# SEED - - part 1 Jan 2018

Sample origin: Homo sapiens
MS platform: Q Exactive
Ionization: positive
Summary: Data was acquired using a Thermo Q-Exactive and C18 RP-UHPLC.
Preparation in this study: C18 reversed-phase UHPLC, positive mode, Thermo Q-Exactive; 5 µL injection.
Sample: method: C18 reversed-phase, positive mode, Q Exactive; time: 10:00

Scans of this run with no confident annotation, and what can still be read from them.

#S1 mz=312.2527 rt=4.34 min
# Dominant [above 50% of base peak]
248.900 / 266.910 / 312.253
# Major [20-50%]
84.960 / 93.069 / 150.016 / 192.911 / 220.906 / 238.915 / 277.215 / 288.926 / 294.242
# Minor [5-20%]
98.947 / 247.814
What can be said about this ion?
Fragments: 294.242 C18H32NO2+, 277.215 C18H29O2+. Best ion formula, uncertain: C18H34NO3+. Some main peaks are unassigned, so the spectrum may be mixed.

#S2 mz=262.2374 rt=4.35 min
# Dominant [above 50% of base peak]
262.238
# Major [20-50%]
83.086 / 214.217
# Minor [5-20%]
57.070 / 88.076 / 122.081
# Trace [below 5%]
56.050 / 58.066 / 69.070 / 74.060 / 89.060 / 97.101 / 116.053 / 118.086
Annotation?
Fragment formulas: 214.217 C13H28NO+, 122.081 C4H12NO3+, 83.086 C6H11+. [M+H]+ of C14H31NO3; a weak lead is N,N-bis(2-hydroxyethyl)decan-1-amine oxide, CCCCCCCCCC[N+]([O-])(CCO)CCO or something close to it. Confidence 0.60.
Possible structures for C14H31NO3 [M+H]+ (probability): N,N-bis(2-hydroxyethyl)decan-1-amine oxide, CCCCCCCCCC[N+]([O-])(CCO)CCO (0.60) | none of these (0.40)

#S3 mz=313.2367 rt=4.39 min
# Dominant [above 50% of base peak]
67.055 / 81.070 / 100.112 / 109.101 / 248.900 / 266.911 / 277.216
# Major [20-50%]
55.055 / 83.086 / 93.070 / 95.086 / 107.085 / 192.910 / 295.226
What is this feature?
The ion is C18H33O4+. Confidence 0.97.

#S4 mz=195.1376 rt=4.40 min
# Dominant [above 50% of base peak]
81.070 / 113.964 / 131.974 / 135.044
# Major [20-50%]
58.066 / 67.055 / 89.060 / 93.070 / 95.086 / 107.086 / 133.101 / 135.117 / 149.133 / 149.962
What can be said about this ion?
The ion is C12H19O2+. Confidence 1.00.

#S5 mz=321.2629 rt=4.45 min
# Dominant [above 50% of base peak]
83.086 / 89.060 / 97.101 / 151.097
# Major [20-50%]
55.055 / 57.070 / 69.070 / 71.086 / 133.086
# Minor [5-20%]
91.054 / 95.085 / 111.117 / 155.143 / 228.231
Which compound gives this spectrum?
Peaks explained: 151.097 C6H15O4+, 97.101 C7H13+. Likely formula C17H36O5 ([M+H]+, ion C17H37O5+). Class: Organooxygen compounds. Confidence 0.98.
Possible structures for C17H36O5 [M+H]+ (probability): 11-[2-[2-(2-hydroxyethoxy)ethoxy]ethoxy]undecan-1-ol, OCCCCCCCCCCCOCCOCCOCCO (0.06) | 1-[2-[2-(2-hydroxyethoxy)ethoxy]ethoxy]undecan-2-ol, CCCCCCCCCC(O)COCCOCCOCCO (0.05) | none of these (0.89)

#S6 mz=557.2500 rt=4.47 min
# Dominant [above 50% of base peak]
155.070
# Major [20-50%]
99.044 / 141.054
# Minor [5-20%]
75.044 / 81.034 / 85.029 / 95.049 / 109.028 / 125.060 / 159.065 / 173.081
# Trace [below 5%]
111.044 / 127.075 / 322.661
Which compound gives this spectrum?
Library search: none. Formula candidates: C32H38NaO7+ (81% of fragment height). Low-mass fragments fit 155.070 C8H11O3+, 141.054 C7H9O3+, 99.044 C5H7O2+, 95.049 C6H7O+, 85.029 C4H5O2+.

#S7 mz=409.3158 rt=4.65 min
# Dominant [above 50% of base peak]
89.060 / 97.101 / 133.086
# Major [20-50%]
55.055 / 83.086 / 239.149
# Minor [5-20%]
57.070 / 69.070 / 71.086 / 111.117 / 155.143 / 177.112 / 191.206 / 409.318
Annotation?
Likely formula C21H44O7 ([M+H]+, ion C21H45O7+). Class: Organooxygen compounds. Confidence 0.99.
Possible structures for C21H44O7 [M+H]+ (probability): CCCCCCCCCC(O)COCCOCCOCCOCCOCCO (0.09) | OCCCCCCCCCCCOCCOCCOCCOCCOCCO (in silico) (0.05) | none of these (0.86)

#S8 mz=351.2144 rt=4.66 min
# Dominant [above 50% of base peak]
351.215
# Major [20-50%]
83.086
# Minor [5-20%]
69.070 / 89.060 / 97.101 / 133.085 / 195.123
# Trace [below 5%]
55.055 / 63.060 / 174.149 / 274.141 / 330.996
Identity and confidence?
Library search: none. Formula: undetermined. Low-mass fragments fit 133.085 C6H13O3+, 97.101 C7H13+, 89.060 C4H9O2+, 83.086 C6H11+, 69.070 C5H9+. Possible markers: 133.085 (polyethylene glycol unit), 89.060 (polyethylene glycol unit).

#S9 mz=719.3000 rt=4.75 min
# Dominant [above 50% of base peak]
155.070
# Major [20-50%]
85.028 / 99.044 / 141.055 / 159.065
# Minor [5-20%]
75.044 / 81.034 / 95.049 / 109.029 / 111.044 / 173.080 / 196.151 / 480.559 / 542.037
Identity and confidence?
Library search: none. Formula candidates: C47H43O7+ (76% of fragment height). Low-mass fragments fit 159.065 C7H11O4+, 155.070 C8H11O3+, 141.055 C7H9O3+, 99.044 C5H7O2+, 85.028 C4H5O2+.

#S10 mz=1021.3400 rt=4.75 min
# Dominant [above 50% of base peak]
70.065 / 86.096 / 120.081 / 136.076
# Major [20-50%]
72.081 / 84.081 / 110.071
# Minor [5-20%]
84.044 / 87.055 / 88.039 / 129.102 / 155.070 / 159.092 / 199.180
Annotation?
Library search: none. Formula: undetermined. Low-mass fragments fit 136.076 C8H10NO+, 120.081 C8H10N+, 110.071 C5H8N3+, 86.096 C5H12N+, 70.065 C4H8N+. Possible markers: 136.076 (tyrosine immonium), 120.081 (phenylalanine immonium), 110.071 (histidine immonium).

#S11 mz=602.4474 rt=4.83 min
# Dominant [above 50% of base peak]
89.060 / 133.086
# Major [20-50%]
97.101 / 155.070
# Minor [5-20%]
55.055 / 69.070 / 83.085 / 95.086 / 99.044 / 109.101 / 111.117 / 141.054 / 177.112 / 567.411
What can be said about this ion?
Likely formula C29H60O11 ([M+NH4]+, ion C29H64NO11+). Confidence 0.95.
Possible structures for C29H60O11 [M+NH4]+ (probability): CCCCCCCCCCCCC(OO)OCCOCCOCCOCCOCCOCCOCCOCCO (0.17) | OCCCCCCCCCCCOCCOCCOCCOCCOCCOCCOCCOCCOCCO (in silico) (0.12) | CCCCCCCCCC(O)COCCOCCOCCOCCOCCOCCOCCOCCOCCO (0.07) | none of these (0.64)

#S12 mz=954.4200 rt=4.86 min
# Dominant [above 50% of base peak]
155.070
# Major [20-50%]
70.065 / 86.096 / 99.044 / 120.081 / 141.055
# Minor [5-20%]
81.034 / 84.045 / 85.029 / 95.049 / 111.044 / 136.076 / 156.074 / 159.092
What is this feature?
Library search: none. Formula: undetermined. Low-mass fragments fit 155.070 C8H11O3+, 141.055 C7H9O3+, 120.081 C8H10N+, 86.096 C5H12N+, 70.065 C4H8N+. Possible markers: 120.081 (phenylalanine immonium), 86.096 (leucine or isoleucine immonium), 70.065 (proline immonium).

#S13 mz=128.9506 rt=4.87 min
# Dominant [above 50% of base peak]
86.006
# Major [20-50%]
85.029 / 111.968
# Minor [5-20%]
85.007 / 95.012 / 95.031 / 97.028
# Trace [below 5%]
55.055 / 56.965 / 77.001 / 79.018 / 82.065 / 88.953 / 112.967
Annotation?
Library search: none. Formula: undetermined.

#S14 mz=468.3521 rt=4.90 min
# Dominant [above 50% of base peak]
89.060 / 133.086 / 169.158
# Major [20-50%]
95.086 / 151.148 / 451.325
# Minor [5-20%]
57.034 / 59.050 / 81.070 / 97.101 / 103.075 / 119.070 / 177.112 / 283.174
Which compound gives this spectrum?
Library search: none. Formula candidates: C23H50NO8+ (91% of fragment height). If right, neutral C23H46O8, [M+NH4]+. Mass differences fit NH3 to 451.325. Low-mass fragments fit 151.148 C11H19+, 133.086 C6H13O3+, 95.086 C7H11+, 89.060 C4H9O2+, 81.070 C6H9+. Possible markers: 133.086 (polyethylene glycol unit), 89.060 (polyethylene glycol unit).

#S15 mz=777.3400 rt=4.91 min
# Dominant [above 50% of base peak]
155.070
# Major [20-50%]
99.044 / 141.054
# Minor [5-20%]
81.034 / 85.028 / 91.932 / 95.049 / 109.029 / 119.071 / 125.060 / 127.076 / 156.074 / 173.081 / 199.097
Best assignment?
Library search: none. Formula: undetermined. Low-mass fragments fit 155.070 C8H11O3+, 141.054 C7H9O3+, 99.044 C5H7O2+, 95.049 C6H7O+, 85.028 C4H5O2+.

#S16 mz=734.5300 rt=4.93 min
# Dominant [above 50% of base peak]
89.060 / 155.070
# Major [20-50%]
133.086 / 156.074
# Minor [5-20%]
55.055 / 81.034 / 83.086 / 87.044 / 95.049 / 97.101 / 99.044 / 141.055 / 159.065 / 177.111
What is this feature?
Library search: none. Formula: undetermined. Low-mass fragments fit 155.070 C8H11O3+, 133.086 C6H13O3+, 97.101 C7H13+, 89.060 C4H9O2+, 83.086 C6H11+. Possible markers: 133.086 (polyethylene glycol unit), 89.060 (polyethylene glycol unit).

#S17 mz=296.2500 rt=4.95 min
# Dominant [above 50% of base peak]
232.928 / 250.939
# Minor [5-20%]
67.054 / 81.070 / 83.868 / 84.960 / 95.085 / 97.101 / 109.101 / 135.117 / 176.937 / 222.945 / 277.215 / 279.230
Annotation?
Reads as inorganic or metal-containing ion. Confidence 0.80.

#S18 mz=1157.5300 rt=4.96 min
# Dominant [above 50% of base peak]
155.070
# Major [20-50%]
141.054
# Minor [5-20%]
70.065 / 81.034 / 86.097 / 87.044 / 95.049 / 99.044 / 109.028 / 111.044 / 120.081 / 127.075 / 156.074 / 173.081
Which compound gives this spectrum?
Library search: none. Formula: undetermined. Low-mass fragments fit 173.081 C8H13O4+, 155.070 C8H11O3+, 141.054 C7H9O3+, 99.044 C5H7O2+, 95.049 C6H7O+.

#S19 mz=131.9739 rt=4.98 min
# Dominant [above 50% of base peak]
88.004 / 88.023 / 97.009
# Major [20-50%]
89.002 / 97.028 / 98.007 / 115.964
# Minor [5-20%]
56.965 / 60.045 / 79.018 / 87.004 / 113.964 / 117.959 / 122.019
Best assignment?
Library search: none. Formula: undetermined. Mass differences fit H2O to 113.964.

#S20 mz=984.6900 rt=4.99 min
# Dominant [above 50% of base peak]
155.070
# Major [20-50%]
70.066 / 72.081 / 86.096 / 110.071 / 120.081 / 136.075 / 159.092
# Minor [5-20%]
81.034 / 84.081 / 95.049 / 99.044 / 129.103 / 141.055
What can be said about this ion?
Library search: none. Formula: undetermined. Low-mass fragments fit 155.070 C8H11O3+, 120.081 C8H10N+, 86.096 C5H12N+, 72.081 C4H10N+, 70.066 C4H8N+. Possible markers: 120.081 (phenylalanine immonium), 86.096 (leucine or isoleucine immonium), 70.066 (proline immonium).

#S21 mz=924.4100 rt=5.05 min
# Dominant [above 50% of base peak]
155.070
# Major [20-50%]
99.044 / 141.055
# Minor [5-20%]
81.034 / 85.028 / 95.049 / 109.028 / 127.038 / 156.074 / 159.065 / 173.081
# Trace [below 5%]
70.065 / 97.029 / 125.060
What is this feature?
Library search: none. Formula: undetermined. Low-mass fragments fit 159.065 C7H11O4+, 155.070 C8H11O3+, 141.055 C7H9O3+, 99.044 C5H7O2+, 95.049 C6H7O+.

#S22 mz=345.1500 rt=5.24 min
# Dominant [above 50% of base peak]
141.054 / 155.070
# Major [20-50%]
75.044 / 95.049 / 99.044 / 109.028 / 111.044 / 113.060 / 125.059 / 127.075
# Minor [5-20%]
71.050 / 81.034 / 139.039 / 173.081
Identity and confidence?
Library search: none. Formula: undetermined. Low-mass fragments fit 155.070 C8H11O3+, 141.054 C7H9O3+, 113.060 C6H9O2+, 109.028 C6H5O2+, 95.049 C6H7O+.

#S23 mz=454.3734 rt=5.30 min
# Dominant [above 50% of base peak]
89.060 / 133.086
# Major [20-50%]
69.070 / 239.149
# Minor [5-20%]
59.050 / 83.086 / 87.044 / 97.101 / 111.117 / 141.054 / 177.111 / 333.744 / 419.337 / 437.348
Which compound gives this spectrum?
Assigned ions: 133.086 C6H13O3+, 89.060 C4H9O2+. [M+NH4]+ of C23H48O7; a weak lead is CCCCCCCCCCCOCCOCCOCCOCCOCCOCCO or something close to it. Confidence 0.52.

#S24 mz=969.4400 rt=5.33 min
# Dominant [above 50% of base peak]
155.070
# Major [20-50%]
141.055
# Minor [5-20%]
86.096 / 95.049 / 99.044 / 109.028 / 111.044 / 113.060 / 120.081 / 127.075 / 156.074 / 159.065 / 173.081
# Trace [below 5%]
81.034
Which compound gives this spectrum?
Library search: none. Formula: undetermined. Low-mass fragments fit 155.070 C8H11O3+, 141.055 C7H9O3+, 99.044 C5H7O2+, 95.049 C6H7O+, 86.096 C5H12N+.

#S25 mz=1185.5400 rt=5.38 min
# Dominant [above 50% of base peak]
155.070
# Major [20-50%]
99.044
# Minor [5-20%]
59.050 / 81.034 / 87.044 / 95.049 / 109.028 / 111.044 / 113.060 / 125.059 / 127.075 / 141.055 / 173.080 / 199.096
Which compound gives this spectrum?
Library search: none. Formula: undetermined. Low-mass fragments fit 155.070 C8H11O3+, 141.055 C7H9O3+, 125.059 C7H9O2+, 99.044 C5H7O2+, 95.049 C6H7O+.

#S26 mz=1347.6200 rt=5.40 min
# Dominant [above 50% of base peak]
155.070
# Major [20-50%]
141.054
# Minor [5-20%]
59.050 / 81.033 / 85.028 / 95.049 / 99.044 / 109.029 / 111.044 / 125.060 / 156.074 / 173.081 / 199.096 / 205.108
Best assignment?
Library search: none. Formula: undetermined. Low-mass fragments fit 155.070 C8H11O3+, 141.054 C7H9O3+, 111.044 C6H7O2+, 99.044 C5H7O2+, 95.049 C6H7O+.

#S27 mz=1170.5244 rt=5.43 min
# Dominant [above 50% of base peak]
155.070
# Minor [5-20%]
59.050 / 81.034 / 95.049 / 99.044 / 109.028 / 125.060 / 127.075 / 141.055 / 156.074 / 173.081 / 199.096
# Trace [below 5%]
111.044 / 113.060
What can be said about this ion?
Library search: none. Formula: undetermined. Low-mass fragments fit 155.070 C8H11O3+, 141.055 C7H9O3+, 109.028 C6H5O2+, 99.044 C5H7O2+, 95.049 C6H7O+.

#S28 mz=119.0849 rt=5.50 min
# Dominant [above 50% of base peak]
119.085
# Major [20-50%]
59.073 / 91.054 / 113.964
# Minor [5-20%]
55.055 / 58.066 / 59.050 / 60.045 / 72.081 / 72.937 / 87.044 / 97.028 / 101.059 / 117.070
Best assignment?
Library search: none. Formula: undetermined. Mass differences fit C2H4 to 91.054. Low-mass fragments fit 117.070 C9H9+, 91.054 C7H7+, 55.055 C4H7+. Possible markers: 91.054 (benzyl or tropylium).

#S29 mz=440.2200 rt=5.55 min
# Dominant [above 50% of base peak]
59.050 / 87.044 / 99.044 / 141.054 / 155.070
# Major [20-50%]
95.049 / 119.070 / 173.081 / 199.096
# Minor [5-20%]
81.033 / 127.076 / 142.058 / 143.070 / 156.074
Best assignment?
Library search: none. Formula: undetermined. Low-mass fragments fit 155.070 C8H11O3+, 141.054 C7H9O3+, 99.044 C5H7O2+, 87.044 C4H7O2+, 59.050 C3H7O+.
